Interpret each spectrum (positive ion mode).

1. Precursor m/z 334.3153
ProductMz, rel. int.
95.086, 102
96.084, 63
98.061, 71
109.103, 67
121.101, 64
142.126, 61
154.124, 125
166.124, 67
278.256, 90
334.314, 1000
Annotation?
Low-mass fragments fit 121.101 C9H13+, 98.061 C5H8NO+, 95.086 C7H11+. Observed at 758 s.

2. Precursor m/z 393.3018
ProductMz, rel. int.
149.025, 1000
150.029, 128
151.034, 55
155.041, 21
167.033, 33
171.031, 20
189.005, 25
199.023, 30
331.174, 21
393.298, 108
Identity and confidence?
Tentative composition C24H41O4+. This scan alone may not settle the call. Observed at 807 s.

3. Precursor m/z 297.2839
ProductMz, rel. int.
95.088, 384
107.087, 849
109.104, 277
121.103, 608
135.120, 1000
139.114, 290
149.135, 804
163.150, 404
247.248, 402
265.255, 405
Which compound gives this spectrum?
Not annotated. Observed at 719 s.

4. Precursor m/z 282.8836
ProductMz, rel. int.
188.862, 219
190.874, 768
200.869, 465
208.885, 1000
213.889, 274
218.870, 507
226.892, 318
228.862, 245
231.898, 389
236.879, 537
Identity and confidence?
Tentative composition C7H5BrClO3S+. This scan alone may not settle the call. Much of the strong signal is not assigned to this ion. Observed at 989 s.

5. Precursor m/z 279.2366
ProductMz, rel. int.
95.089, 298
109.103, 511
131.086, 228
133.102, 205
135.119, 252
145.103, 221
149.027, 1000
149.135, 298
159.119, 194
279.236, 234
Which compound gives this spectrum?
No confident match or formula. Observed at 671 s.

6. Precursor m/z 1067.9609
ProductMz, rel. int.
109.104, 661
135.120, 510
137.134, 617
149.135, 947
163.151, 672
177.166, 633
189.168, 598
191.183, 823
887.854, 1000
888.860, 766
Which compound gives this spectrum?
Unassigned. Observed at 657 s.

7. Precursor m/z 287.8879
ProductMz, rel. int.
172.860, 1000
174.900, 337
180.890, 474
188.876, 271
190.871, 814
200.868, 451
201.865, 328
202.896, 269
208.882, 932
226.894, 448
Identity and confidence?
Tentative composition C4H5Cl2KNO5S+. This scan alone may not settle the call. Much of the strong signal is not assigned to this ion. Observed at 1001 s.

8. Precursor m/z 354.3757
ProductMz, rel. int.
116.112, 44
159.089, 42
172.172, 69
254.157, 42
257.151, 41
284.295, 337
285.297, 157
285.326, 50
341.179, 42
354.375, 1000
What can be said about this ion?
Ion formula C23H48NO+; adduct and structure open. This scan alone may not settle the call. Observed at 832 s.

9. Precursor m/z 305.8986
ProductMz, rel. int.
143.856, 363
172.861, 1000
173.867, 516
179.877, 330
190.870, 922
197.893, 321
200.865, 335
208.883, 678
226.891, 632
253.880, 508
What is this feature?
Reads as inorganic or metal-containing ion. This scan alone may not settle the call. Observed at 1007 s.

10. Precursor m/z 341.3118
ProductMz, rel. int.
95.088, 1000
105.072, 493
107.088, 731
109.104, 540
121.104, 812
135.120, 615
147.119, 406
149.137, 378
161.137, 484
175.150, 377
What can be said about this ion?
No annotation. Observed at 635 s.

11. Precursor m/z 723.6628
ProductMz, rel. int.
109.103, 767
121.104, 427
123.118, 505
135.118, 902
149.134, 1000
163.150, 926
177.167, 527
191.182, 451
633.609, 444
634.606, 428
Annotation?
No confident match or formula. Observed at 663 s.

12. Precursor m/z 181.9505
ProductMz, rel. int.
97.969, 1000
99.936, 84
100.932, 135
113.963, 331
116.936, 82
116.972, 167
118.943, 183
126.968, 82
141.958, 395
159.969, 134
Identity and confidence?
Reads as inorganic or metal-containing ion. Observed at 992 s.

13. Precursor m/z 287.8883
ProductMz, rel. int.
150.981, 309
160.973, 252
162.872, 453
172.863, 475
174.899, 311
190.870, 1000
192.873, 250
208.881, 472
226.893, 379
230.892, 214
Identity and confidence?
Tentative composition C4H5Cl2KNO5S+. This scan alone may not settle the call. Much of the strong signal is not assigned to this ion. Observed at 992 s.

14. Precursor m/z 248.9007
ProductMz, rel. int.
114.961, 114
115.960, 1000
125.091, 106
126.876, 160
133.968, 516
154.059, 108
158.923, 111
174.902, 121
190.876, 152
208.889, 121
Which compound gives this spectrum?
Reads as inorganic or metal-containing ion. This scan alone may not settle the call. Observed at 996 s.

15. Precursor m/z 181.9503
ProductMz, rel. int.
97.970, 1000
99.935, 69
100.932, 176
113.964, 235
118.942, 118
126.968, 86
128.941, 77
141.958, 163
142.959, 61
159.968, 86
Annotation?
Reads as inorganic or metal-containing ion. Observed at 996 s.

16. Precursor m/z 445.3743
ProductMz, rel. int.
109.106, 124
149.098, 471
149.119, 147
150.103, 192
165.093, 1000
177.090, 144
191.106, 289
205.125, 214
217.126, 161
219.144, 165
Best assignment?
Not annotated. Observed at 731 s.

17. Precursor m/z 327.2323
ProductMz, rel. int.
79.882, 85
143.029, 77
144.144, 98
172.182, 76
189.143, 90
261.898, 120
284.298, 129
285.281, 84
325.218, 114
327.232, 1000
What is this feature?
Tentative composition C22H31O2+. Observed at 805 s.

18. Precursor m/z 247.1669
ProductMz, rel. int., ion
107.060, 82, C6H7N2+ (C6H12N4 lost)
121.063, 12, 
124.088, 1000, C6H10N3+ (C6H9N3 lost)
125.090, 85, 
148.087, 350, C8H10N3+ (C4H9N3 lost)
149.093, 33, 
165.113, 123, C8H13N4+ (C4H6N2 lost)
189.116, 32, 
203.111, 13, 
206.138, 32, 
Identity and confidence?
Tentative composition C12H19N6+. Observed at 972 s.

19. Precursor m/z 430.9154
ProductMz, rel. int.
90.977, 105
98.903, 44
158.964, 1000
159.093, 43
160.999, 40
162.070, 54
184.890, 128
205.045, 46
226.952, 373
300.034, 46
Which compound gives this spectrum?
Reads as inorganic or metal-containing ion. This scan alone may not settle the call. Observed at 972 s.

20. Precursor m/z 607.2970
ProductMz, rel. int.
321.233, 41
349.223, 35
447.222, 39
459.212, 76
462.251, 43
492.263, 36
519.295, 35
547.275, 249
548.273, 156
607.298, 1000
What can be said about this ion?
Neutral losses: C2H4O2 to 547.275. Observed at 791 s.

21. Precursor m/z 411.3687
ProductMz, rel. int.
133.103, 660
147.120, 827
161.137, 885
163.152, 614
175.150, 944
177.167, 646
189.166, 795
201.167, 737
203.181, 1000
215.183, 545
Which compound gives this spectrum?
Not annotated. Observed at 716 s.

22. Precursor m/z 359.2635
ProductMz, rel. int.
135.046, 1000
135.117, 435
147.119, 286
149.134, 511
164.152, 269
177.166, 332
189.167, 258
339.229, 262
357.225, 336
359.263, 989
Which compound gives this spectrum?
Low-mass fragments fit 135.117 C10H15+. Observed at 627 s.

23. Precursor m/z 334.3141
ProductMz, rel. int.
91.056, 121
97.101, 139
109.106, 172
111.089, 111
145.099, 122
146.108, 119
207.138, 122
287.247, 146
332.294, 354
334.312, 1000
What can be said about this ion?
Low-mass fragments fit 97.101 C7H13+. Observed at 764 s.

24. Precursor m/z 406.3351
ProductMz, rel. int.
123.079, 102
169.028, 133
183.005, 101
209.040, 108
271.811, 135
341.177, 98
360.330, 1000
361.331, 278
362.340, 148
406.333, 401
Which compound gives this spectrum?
Neutral losses: CH2O2 to 360.330. Formula candidates: C22H48NO3S+, score 0.11. Observed at 757 s.

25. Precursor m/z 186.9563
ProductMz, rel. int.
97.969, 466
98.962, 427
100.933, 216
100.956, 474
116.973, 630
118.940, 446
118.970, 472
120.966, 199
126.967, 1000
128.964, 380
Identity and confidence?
Reads as inorganic or metal-containing ion. Observed at 990 s.

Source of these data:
Organisms in the study include: Homo sapiens, Rattus norvegicus
Mass spectrometer: maXis
Preparation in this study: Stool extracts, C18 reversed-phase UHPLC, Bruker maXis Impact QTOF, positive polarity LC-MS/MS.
Material: stool
Method: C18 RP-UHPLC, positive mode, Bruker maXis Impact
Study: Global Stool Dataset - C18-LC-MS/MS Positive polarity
